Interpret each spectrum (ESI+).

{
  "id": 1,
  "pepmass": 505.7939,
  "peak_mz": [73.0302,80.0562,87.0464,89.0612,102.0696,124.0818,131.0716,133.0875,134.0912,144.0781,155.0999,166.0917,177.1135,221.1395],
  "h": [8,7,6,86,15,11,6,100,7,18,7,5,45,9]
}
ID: Fragments with one fitting formula: 131.0716 C6H11O3+, 89.0612 C4H9O2+. Possible markers: 89.0612 (polyethylene glycol unit). Observed at 4.0 min.

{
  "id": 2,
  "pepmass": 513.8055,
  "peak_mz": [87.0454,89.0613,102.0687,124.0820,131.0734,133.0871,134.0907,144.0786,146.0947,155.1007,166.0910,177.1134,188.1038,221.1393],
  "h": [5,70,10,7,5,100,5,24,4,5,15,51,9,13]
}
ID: Fragments with one fitting formula: 89.0613 C4H9O2+, 87.0454 C4H7O2+. Possible markers: 89.0613 (polyethylene glycol unit). Observed at 4.0 min.

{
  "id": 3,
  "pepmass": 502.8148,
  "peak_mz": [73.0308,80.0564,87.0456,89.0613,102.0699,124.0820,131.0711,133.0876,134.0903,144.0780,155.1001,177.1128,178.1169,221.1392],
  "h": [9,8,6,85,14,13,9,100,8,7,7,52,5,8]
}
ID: Fragments with one fitting formula: 89.0613 C4H9O2+, 87.0456 C4H7O2+. Possible markers: 89.0613 (polyethylene glycol unit). Observed at 4.0 min.

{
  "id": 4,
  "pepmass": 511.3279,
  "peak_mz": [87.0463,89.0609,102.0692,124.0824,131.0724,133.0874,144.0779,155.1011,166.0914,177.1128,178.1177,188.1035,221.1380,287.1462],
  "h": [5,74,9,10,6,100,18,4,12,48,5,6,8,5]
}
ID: Fragments with one fitting formula: 89.0609 C4H9O2+. Possible markers: 89.0609 (polyethylene glycol unit). Observed at 4.0 min.

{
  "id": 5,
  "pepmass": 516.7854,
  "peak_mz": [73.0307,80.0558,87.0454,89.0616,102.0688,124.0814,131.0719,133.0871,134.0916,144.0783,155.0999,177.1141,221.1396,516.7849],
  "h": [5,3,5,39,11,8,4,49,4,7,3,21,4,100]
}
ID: Fragments with one fitting formula: 131.0719 C6H11O3+, 87.0454 C4H7O2+. Observed at 4.0 min.

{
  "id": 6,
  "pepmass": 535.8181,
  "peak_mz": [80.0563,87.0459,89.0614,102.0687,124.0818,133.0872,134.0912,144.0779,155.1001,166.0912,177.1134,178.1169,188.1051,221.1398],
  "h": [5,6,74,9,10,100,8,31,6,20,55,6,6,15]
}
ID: Fragments with one fitting formula: 89.0614 C4H9O2+. Possible markers: 89.0614 (polyethylene glycol unit). Observed at 4.0 min.

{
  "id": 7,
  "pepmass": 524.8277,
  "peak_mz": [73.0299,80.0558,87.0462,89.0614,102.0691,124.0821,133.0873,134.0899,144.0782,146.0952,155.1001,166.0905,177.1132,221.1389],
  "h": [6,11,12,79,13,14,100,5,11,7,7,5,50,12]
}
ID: Fragments with one fitting formula: 89.0614 C4H9O2+, 73.0299 C3H5O2+. Possible markers: 89.0614 (polyethylene glycol unit). Observed at 4.0 min.

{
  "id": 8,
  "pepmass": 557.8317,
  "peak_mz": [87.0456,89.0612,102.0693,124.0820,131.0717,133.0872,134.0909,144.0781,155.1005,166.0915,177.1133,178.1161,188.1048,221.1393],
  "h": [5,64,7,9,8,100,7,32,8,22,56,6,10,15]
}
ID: Fragments with one fitting formula: 131.0717 C6H11O3+, 89.0612 C4H9O2+, 87.0456 C4H7O2+. Possible markers: 89.0612 (polyethylene glycol unit). Observed at 4.0 min.

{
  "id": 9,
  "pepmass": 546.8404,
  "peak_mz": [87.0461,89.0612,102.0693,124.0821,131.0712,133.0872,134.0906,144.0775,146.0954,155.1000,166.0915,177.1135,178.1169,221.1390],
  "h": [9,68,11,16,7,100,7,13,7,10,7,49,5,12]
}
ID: Fragments with one fitting formula: 144.0775 C5H10N3O2+, 89.0612 C4H9O2+. Possible markers: 89.0612 (polyethylene glycol unit). Observed at 4.0 min.

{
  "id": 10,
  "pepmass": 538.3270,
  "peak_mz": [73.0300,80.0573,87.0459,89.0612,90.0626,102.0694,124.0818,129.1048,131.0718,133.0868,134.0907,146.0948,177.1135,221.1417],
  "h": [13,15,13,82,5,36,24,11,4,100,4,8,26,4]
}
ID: Fragments with one fitting formula: 89.0612 C4H9O2+, 73.0300 C3H5O2+. Possible markers: 89.0612 (polyethylene glycol unit). Observed at 4.1 min.

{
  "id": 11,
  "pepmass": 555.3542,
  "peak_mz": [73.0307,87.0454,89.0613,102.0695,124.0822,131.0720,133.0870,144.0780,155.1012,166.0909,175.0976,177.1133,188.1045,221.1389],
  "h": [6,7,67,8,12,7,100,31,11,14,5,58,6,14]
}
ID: Fragments with one fitting formula: 131.0720 C6H11O3+, 89.0613 C4H9O2+, 87.0454 C4H7O2+. Possible markers: 89.0613 (polyethylene glycol unit). Observed at 4.1 min.

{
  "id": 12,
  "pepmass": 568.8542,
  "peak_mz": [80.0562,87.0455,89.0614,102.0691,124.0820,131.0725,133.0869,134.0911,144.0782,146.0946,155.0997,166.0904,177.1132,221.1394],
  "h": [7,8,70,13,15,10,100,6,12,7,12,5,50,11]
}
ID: Fragments with one fitting formula: 89.0614 C4H9O2+, 87.0455 C4H7O2+. Possible markers: 89.0614 (polyethylene glycol unit). Observed at 4.1 min.

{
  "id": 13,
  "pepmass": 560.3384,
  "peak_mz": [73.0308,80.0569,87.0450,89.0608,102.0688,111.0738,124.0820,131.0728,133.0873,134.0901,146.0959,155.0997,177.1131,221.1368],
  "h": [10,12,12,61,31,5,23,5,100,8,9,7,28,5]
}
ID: Fragments with one fitting formula: 89.0608 C4H9O2+, 87.0450 C4H7O2+. Possible markers: 89.0608 (polyethylene glycol unit). Observed at 4.1 min.

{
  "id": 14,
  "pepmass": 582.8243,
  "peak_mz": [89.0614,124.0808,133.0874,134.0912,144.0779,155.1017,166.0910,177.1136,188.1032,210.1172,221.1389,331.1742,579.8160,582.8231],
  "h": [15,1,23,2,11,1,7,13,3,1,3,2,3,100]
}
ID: Fragments with one fitting formula: 89.0614 C4H9O2+. Possible markers: 89.0614 (polyethylene glycol unit). Observed at 4.1 min.

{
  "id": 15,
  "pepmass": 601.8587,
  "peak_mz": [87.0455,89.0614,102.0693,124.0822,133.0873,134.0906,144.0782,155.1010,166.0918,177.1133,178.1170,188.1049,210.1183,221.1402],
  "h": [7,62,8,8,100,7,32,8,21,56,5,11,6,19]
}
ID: Fragments with one fitting formula: 89.0614 C4H9O2+, 87.0455 C4H7O2+. Possible markers: 89.0614 (polyethylene glycol unit). Observed at 4.1 min.

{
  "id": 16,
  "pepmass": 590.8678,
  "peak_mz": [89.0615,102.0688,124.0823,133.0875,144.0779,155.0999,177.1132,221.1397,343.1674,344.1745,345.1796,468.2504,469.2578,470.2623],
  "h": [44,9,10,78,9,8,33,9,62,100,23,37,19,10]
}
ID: Unknown. Observed at 4.1 min.

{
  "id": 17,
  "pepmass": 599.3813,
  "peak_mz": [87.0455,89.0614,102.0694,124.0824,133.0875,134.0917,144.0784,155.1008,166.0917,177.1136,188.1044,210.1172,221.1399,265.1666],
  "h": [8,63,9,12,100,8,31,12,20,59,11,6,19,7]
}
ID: Fragments with one fitting formula: 87.0455 C4H7O2+. Observed at 4.1 min.

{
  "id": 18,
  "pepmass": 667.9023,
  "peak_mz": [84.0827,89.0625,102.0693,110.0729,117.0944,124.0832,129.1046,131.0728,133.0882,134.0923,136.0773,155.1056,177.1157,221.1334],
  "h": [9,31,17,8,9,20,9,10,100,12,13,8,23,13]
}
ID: Fragments with one fitting formula: 136.0773 C8H10NO+. Observed at 4.3 min.

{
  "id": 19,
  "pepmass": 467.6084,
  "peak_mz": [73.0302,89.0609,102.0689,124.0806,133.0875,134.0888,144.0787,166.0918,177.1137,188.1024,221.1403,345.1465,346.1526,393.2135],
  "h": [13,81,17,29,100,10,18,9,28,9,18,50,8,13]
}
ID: Fragments with one fitting formula: 89.0609 C4H9O2+. Possible markers: 89.0609 (polyethylene glycol unit). Observed at 4.3 min.

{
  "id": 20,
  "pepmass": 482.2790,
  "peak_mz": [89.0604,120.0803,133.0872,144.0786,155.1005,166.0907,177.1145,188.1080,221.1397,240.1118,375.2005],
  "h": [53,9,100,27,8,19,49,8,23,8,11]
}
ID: Fragments with one fitting formula: 89.0604 C4H9O2+. Possible markers: 89.0604 (polyethylene glycol unit). Observed at 4.3 min.

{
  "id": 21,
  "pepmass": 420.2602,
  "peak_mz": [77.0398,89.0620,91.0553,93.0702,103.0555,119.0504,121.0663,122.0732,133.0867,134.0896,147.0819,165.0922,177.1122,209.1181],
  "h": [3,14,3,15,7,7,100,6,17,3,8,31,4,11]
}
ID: [M+NH4]+ of C20H34O8, probably OCCOCCOCCOCCOCCOCCOCCOc1ccccc1. Likely class: Phenol ethers. Observed at 4.3 min.
Possible structures for C20H34O8 [M+NH4]+ (probability): OCCOCCOCCOCCOCCOCCOCCOc1ccccc1: 0.77 | other: 0.23
Assigned peaks: 93.0702 = C7H9+ | 103.0555 = C8H7+ | 119.0504 = C8H7O+ | 121.0663 = C8H9O+ | 147.0819 = C10H11O+ | 165.0922 = C10H13O2+ | 209.1181 = C12H17O3+

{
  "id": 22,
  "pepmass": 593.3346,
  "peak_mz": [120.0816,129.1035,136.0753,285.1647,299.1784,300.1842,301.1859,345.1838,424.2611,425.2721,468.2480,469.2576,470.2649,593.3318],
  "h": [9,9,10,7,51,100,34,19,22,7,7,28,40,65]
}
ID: Fragments with one fitting formula: 129.1035 C6H13N2O+, 120.0816 C8H10N+. Observed at 4.4 min.

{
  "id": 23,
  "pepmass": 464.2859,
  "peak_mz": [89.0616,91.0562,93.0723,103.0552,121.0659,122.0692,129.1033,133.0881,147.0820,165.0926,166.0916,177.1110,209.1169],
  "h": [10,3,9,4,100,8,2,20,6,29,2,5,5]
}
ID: Tentatively OCCOCCOCCOCCOCCOCCOCCOCCOc1ccccc1 (C22H38O9, [M+NH4]+). Likely class: Phenol ethers. This scan alone may not settle the call. Observed at 4.4 min.
Possible structures for C22H38O9 [M+NH4]+ (probability): OCCOCCOCCOCCOCCOCCOCCOCCOc1ccccc1: 0.60 | other: 0.40
Assigned peaks: 121.0659 = C8H9O+ | 147.0820 = C10H11O+ | 165.0926 = C10H13O2+

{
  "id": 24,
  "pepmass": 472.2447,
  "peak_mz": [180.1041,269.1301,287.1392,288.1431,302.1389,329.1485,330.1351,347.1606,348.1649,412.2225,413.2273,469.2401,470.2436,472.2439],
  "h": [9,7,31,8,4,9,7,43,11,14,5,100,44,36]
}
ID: Ion formula C25H34N3O6+; adduct and structure open. This scan alone may not settle the call. Some main peaks are unassigned, so the spectrum may be mixed. Observed at 4.4 min.

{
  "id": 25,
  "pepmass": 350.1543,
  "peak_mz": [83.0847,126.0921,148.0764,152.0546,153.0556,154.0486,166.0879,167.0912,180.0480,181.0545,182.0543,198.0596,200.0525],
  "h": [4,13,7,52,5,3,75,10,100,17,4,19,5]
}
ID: Candidate ion formulas, none certain: C17H24N3O3S+, score 0.63. The first would be C17H23N3O3S as [M+H]+. Under C17H24N3O3S+: fragments: 198.0596 C9H12NO2S+, 180.0480 C9H10NOS+, 166.0879 C9H12NO2+, 152.0546 C8H10NS+, 148.0764 C9H10NO+, 126.0921 C7H12NO+. Observed at 4.4 min.

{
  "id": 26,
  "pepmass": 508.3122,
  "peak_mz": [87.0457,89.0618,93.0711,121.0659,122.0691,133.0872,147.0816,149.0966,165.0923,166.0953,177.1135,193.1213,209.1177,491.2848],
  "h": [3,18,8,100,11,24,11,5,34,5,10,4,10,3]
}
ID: [M+NH4]+ of C24H42O10, probably OCCOCCOCCOCCOCCOCCOCCOCCOCCOc1ccccc1. Observed at 4.4 min.
Possible structures for C24H42O10 [M+NH4]+ (probability): OCCOCCOCCOCCOCCOCCOCCOCCOCCOc1ccccc1: 0.75 | other: 0.25
Assigned peaks: 93.0711 = C7H9+ | 121.0659 = C8H9O+ | 147.0816 = C10H11O+ | 149.0966 = C10H13O+ | 165.0923 = C10H13O2+ | 177.1135 = C8H17O4+ | 209.1177 = C12H17O3+

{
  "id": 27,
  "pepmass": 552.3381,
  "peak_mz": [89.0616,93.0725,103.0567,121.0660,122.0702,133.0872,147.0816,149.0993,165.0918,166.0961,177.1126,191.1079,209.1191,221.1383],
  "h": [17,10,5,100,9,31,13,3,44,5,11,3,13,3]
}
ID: [M+NH4]+ of C26H46O11, probably OCCOCCOCCOCCOCCOCCOCCOCCOCCOCCOc1ccccc1. Likely class: Phenol ethers. Observed at 4.5 min.
Possible structures for C26H46O11 [M+NH4]+ (probability): OCCOCCOCCOCCOCCOCCOCCOCCOCCOCCOc1ccccc1: 0.73 | other: 0.27
Assigned peaks: 121.0660 = C8H9O+ | 147.0816 = C10H11O+ | 165.0918 = C10H13O2+ | 177.1126 = C8H17O4+ | 209.1191 = C12H17O3+

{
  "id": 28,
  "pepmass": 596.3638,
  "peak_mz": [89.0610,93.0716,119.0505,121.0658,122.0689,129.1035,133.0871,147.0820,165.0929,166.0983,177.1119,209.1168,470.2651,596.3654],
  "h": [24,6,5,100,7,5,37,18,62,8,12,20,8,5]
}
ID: [M+NH4]+ of C28H50O12, probably OCCOCCOCCOCCOCCOCCOCCOCCOCCOCCOCCOc1ccccc1. Likely class: Phenol ethers. Observed at 4.5 min.
Possible structures for C28H50O12 [M+NH4]+ (probability): OCCOCCOCCOCCOCCOCCOCCOCCOCCOCCOCCOc1ccccc1: 0.75 | other: 0.25
Assigned peaks: 89.0610 = C4H9O2+ | 93.0716 = C7H9+ | 119.0505 = C8H7O+ | 121.0658 = C8H9O+ | 147.0820 = C10H11O+ | 165.0929 = C10H13O2+ | 470.2651 = C20H40NO11+ | 596.3654 = C28H54NO12+ precursor

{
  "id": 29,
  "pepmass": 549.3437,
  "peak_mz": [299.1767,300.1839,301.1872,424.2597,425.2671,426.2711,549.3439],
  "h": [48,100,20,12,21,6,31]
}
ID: Ion C32H45N4O4+, likely [M+H]+ of C32H44N4O4; structure open. Likely class: Tetrapyrroles and derivatives. This scan alone may not settle the call. Observed at 4.6 min.
Assigned peaks: 299.1767 = C18H23N2O2+ | 300.1839 = C18H24N2O2+• | 549.3439 = C32H45N4O4+ precursor

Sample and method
Source: Homo sapiens
Mass spectrometer: maXis
Preparation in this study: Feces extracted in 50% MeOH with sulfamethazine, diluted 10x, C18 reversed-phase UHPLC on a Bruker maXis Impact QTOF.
Treatment: with buffer
Material: feces
Method: C18 RP-UHPLC, Bruker maXis Impact
Extract: 50% methanol
Clinical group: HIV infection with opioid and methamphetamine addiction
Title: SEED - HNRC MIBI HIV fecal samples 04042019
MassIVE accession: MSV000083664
